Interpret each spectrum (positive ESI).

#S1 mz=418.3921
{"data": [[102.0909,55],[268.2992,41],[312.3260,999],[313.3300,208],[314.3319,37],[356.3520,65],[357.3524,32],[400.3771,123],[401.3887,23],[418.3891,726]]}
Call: Tentatively CCCCCCCCCCCCCCCCN(CCOCCO)CCOCCO or a related isomer (C24H51NO4, [M+H]+). This scan alone may not settle the call. Retention time: 457 s.
Structure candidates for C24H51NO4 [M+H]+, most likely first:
0.61 CCCCCCCCCCCCCCCCN(CCOCCO)CCOCCO
0.39 other

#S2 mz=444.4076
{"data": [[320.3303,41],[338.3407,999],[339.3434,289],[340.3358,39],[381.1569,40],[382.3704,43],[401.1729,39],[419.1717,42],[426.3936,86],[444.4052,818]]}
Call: Tentatively CCCCCCCCC=CCCCCCCCCN(CCOCCO)CCOCCO or a related isomer (C26H53NO4, [M+H]+). Retention time: 468 s.
Structure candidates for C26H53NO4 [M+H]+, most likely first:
0.64 CCCCCCCCC=CCCCCCCCCN(CCOCCO)CCOCCO
0.36 other

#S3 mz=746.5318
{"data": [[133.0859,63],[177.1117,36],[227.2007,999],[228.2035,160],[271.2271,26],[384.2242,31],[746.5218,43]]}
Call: [M+NH4]+ of C36H72O14; probably CCCCCCCCCCCC(=O)OCCOCCOCCOCCOCCOCCOCCOCCOCCOCCOCCOCCO or a near isomer. Class: Fatty Acyls. Retention time: 476 s.
Structure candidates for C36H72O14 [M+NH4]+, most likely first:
0.71 CCCCCCCCCCCC(=O)OCCOCCOCCOCCOCCOCCOCCOCCOCCOCCOCCOCCO
0.29 other

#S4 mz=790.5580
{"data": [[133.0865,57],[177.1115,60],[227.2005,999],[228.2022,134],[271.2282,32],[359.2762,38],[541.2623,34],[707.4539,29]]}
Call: [M+NH4]+ of C38H76O15; probably CCCCCCCCCCCC(=O)OCCOCCOCCOCCOCCOCCOCCOCCOCCOCCOCCOCCOCCO or a near isomer. Class: Fatty Acyls. Retention time: 477 s.
Structure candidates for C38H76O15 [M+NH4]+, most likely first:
0.72 CCCCCCCCCCCC(=O)OCCOCCOCCOCCOCCOCCOCCOCCOCCOCCOCCOCCOCCO
0.28 other

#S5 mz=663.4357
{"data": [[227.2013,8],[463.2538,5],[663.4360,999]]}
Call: Tentatively CCCCCCCCCCCC(=O)OCCOCCOCCOCCOCCOCCOCCOCCOCCOCCO or a related isomer (C32H64O12, [M+Na]+). This scan alone may not settle the call. Retention time: 478 s.
Structure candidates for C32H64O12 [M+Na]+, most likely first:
0.53 CCCCCCCCCCCC(=O)OCCOCCOCCOCCOCCOCCOCCOCCOCCOCCO
0.47 other

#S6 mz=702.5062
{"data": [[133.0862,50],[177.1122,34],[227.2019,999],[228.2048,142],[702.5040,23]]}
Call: [M+NH4]+ of C34H68O13; probably CCCCCCCCCCCC(=O)OCCOCCOCCOCCOCCOCCOCCOCCOCCOCCOCCO or a near isomer. Class: Fatty Acyls. Retention time: 478 s.
Structure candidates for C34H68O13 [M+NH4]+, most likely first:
0.75 CCCCCCCCCCCC(=O)OCCOCCOCCOCCOCCOCCOCCOCCOCCOCCOCCO
0.25 other

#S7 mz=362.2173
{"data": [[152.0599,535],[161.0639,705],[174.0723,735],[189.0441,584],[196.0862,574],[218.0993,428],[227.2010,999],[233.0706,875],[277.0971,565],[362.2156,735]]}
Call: Reads as calcium adduct ion (CaC16H36NO5+). Retention time: 478 s.

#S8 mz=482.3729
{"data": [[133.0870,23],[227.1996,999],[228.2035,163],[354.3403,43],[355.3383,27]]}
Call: [M+NH4]+ of C24H48O8; probably CCCCCCCCCCCC(=O)OCCOCCOCCOCCOCCOCCO or a near isomer. Class: Fatty Acyls. Retention time: 485 s.
Structure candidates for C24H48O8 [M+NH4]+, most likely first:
0.76 CCCCCCCCCCCC(=O)OCCOCCOCCOCCOCCOCCO
0.24 other

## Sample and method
Species named by the depositors: Homo sapiens
MS platform: maXis
Material: child mattress dust
Health: no asthma
Data set: Mattress Dust
